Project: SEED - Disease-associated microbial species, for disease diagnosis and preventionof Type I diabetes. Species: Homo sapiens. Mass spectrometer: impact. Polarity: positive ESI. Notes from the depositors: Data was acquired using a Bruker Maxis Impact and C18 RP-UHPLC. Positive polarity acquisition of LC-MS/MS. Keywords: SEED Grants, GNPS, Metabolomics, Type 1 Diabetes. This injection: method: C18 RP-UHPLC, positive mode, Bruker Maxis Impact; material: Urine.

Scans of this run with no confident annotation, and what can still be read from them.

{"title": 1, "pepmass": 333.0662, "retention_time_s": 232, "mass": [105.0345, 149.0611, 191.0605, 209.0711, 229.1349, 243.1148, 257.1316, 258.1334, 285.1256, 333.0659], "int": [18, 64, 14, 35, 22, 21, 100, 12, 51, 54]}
Ion formula probably C12H14N4NaO4S+. This scan alone may not settle the call.

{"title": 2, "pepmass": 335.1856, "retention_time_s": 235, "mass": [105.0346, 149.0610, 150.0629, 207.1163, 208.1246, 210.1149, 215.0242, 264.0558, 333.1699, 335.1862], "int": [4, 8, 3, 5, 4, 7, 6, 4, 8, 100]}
Ion formula probably C19H27O5+.

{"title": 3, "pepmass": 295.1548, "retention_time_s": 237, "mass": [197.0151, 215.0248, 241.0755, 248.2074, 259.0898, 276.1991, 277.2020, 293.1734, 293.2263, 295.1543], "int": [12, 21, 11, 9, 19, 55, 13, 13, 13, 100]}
Ion formula probably C16H23O5+. This spectrum alone may not be enough to confirm it.
